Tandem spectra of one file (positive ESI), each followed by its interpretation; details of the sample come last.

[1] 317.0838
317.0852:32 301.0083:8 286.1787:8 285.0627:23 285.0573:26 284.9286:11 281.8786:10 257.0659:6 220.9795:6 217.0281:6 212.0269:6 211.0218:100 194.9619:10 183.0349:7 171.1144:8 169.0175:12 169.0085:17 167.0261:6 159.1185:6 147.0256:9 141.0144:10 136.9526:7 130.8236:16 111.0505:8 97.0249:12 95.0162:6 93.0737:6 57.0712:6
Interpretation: Ion formula probably C11H18NaO9+. (p = 0.61). Retention 361 s.
Annotated peaks: 317.0852: C11H18NaO9+ precursor | 285.0573: C10H14NaO8+ (loss of CH4O) | 257.0659: C11H13O7+ (loss of H5NaO2) | 211.0218: C7H8NaO6+ (loss of C4H10O3) | 147.0256: C3H8NaO5+ (loss of C8H10O4) | 97.0249: C3H6NaO2+

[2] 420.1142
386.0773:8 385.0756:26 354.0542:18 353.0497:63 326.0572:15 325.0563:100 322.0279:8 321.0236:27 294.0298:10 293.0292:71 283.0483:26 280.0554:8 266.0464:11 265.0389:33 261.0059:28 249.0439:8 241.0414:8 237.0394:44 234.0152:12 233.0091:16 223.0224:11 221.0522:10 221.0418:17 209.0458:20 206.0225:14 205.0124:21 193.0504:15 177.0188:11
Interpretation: Precursor loses H2O + NH3 to 385.0756. Retention 361 s.

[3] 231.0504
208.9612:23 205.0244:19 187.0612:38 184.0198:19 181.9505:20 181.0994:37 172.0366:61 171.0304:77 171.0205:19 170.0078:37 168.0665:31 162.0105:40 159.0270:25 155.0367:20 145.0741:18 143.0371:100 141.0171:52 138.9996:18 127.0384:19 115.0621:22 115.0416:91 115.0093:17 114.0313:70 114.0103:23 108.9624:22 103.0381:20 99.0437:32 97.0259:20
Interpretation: Ion formula probably C9H11O7+. The call may need more than this one scan. Some main peaks are unassigned, so the spectrum may be mixed. Retention 362 s.

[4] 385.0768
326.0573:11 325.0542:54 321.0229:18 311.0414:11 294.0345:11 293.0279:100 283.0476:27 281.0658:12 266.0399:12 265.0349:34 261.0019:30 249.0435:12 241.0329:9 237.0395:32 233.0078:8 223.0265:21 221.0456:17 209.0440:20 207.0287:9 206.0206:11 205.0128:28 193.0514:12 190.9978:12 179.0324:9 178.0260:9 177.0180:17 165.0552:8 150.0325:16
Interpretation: Ion formula probably C16H17O11+. (p = 0.59). Retention 362 s.
Annotated peaks: 325.0542: C14H13O9+ (loss of C2H4O2) | 321.0229: C14H9O9+ (loss of C2H8O2) | 293.0279: C13H9O8+ (loss of C3H8O3) | 281.0658: C13H13O7+ (loss of C3H4O4) | 265.0349: C12H9O7+ (loss of C4H8O4) | 241.0329: C10H9O7+ (loss of C6H8O4) | 237.0395: C11H9O6+ (loss of C5H8O5) | 209.0440: C10H9O5+ (loss of C6H8O6) | 207.0287: C10H7O5+ (loss of C6H10O6) | 206.0206: C10H6O5+• | 177.0180: C9H5O4+ | 165.0552: C9H9O3+

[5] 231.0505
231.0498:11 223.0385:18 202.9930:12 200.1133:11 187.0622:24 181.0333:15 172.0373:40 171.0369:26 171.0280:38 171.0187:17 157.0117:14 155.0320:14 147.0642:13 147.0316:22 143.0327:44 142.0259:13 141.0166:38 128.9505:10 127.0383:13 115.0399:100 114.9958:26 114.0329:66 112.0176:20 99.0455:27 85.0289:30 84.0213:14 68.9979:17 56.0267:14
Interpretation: Ion formula probably C9H11O7+. The call may need more than this one scan. Retention 363 s.

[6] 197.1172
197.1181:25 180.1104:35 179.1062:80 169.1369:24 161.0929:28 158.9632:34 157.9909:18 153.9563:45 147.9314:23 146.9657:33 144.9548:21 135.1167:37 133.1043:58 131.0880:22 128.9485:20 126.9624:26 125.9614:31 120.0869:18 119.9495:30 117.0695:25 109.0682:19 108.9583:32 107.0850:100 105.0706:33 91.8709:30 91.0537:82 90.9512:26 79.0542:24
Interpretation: [M+H]+ of C11H16O3; best candidate, uncertain: Loliolide, CC1(C)CC(O)CC2(C)OC(=O)C=C12. Some main peaks are unassigned, so the spectrum may be mixed. Retention 363 s.

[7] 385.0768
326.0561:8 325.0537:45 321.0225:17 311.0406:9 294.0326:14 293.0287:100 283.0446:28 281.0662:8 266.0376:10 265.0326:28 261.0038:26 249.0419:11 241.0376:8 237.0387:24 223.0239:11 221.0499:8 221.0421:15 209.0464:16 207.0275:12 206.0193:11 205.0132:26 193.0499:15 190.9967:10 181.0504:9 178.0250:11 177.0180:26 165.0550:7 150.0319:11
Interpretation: Ion formula probably C16H17O11+. (p = 0.59). Retention 363 s.
Annotated peaks: 325.0537: C14H13O9+ (loss of C2H4O2) | 321.0225: C14H9O9+ (loss of C2H8O2) | 311.0406: C13H11O9+ (loss of C3H6O2) | 293.0287: C13H9O8+ (loss of C3H8O3) | 283.0446: C12H11O8+ (loss of C4H6O3) | 281.0662: C13H13O7+ (loss of C3H4O4) | 265.0326: C12H9O7+ (loss of C4H8O4) | 237.0387: C11H9O6+ (loss of C5H8O5) | 223.0239: C10H7O6+ (loss of C6H10O5) | 207.0275: C10H7O5+ (loss of C6H10O6) | 193.0499: C10H9O4+ (loss of C6H8O7) | 178.0250: C9H6O4+• | 177.0180: C9H5O4+ | 165.0550: C9H9O3+

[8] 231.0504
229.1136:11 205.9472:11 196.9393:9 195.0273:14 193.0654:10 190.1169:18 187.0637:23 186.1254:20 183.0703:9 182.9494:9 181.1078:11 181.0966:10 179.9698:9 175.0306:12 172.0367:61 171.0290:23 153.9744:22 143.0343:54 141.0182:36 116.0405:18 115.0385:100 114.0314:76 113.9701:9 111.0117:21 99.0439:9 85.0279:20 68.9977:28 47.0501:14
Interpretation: Ion formula probably C9H11O7+. The call may need more than this one scan. (p = 0.81). Retention 364 s.
Annotated peaks: 195.0273: C9H7O5+ (loss of 2 H2O) | 172.0367: C7H8O5+• | 171.0290: C7H7O5+ (loss of C2H4O2) | 143.0343: C6H7O4+ (loss of C3H4O3) | 141.0182: C6H5O4+ (loss of C3H6O3) | 115.0385: C5H7O3+ (loss of C4H4O4) | 99.0439: C5H7O2+ (loss of C4H4O5) | 85.0279: C4H5O2+ (loss of C5H6O5) | 68.9977: C3HO2+ (loss of C6H10O5)

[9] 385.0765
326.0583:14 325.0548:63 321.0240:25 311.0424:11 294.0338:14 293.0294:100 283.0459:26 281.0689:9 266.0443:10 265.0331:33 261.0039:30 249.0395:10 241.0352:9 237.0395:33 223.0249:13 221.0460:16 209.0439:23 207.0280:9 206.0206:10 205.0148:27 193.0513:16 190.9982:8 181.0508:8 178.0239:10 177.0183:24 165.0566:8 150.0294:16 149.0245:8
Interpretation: Ion formula probably C16H17O11+. (p = 0.59). Retention 364 s.
Annotated peaks: 325.0548: C14H13O9+ (loss of C2H4O2) | 321.0240: C14H9O9+ (loss of C2H8O2) | 293.0294: C13H9O8+ (loss of C3H8O3) | 283.0459: C12H11O8+ (loss of C4H6O3) | 265.0331: C12H9O7+ (loss of C4H8O4) | 249.0395: C12H9O6+ (loss of C4H8O5) | 237.0395: C11H9O6+ (loss of C5H8O5) | 209.0439: C10H9O5+ (loss of C6H8O6) | 207.0280: C10H7O5+ (loss of C6H10O6) | 177.0183: C9H5O4+

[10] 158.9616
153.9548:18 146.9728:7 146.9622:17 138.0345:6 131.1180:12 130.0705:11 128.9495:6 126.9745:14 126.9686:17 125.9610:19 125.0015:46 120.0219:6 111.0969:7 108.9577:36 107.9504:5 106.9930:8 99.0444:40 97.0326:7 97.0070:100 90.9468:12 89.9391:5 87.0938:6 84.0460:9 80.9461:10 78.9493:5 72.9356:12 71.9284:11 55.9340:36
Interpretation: Probably not a sample metabolite as such: iron adduct ion, FeC3H5NO3+. (p = 0.96). Retention 371 s.

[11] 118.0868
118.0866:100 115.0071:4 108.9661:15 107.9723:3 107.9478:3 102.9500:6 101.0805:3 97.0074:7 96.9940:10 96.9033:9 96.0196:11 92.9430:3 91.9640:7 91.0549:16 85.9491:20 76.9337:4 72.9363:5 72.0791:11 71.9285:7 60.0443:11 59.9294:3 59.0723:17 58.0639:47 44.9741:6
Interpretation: The ion is C5H12NO2+. This scan alone may not settle the call. Retention 372 s.

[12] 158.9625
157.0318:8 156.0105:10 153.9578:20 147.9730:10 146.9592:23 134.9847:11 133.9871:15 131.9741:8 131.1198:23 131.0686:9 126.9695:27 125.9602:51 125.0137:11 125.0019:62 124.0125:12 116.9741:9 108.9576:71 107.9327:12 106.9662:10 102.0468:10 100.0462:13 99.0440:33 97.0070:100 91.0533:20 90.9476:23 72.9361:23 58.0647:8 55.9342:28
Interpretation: Reads as inorganic or metal-containing ion. (p = 0.80). Retention 372 s.

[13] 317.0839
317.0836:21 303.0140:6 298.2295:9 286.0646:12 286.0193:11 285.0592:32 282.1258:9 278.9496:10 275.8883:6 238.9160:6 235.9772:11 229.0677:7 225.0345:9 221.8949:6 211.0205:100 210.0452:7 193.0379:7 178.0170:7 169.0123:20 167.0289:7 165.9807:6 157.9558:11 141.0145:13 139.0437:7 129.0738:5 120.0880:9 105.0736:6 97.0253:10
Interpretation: Ion formula probably C11H18NaO9+. (p = 0.52). Retention 373 s.
Annotated peaks: 317.0836: C11H18NaO9+ precursor | 285.0592: C10H14NaO8+ (loss of CH4O) | 229.0677: C8H14NaO6+ (loss of C3H4O3) | 211.0205: C7H8NaO6+ (loss of C4H10O3) | 169.0123: C7H5O5+ (loss of C4H13NaO4) | 97.0253: C3H6NaO2+

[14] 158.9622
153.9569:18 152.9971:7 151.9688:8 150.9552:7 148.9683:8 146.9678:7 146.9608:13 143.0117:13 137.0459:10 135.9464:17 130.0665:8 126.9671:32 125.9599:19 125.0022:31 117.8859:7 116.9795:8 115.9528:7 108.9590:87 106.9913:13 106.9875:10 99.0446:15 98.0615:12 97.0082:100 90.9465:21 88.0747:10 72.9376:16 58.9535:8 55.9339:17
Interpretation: Reads as inorganic or metal-containing ion. (p = 0.80). Retention 373 s.

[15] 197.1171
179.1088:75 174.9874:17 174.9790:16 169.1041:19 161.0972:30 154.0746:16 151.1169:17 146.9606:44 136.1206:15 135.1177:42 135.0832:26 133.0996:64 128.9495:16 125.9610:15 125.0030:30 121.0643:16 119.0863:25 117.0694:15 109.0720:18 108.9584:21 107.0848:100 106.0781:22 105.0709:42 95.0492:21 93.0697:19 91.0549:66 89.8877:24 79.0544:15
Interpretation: The ion is C11H17O3+. This scan alone may not settle the call. Retention 376 s.

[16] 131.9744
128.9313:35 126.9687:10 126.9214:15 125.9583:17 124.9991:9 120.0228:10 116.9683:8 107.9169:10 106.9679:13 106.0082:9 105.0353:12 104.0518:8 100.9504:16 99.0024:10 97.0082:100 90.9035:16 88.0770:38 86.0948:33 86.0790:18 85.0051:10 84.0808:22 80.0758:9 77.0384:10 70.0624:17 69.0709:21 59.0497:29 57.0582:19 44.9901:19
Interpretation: Not annotated. Retention 380 s.

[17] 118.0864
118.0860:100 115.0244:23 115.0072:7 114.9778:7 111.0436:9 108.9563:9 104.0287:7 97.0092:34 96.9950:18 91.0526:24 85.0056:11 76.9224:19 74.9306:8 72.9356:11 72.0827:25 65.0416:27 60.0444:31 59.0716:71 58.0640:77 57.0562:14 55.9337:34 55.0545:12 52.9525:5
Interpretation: The ion is C5H12NO2+. Retention 382 s.

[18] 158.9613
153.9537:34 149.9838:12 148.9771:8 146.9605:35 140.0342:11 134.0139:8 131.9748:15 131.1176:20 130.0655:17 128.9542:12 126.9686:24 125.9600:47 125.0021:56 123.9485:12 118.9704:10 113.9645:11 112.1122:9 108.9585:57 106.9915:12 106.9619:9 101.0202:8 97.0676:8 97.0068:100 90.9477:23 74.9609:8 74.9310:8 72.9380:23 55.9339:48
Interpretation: Reads as inorganic or metal-containing ion. (p = 0.80). Retention 383 s.

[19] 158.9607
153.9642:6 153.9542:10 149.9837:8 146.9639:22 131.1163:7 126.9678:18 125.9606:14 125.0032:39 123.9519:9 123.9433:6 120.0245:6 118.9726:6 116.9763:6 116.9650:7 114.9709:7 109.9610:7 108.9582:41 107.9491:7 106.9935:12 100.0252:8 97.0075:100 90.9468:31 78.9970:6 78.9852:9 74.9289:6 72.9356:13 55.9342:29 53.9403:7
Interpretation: Reads as inorganic or metal-containing ion. (p = 0.80). Retention 384 s.

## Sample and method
Sample origin: Dictyotales
Instrument: UHPLC-ESI-MS qTof
Preparation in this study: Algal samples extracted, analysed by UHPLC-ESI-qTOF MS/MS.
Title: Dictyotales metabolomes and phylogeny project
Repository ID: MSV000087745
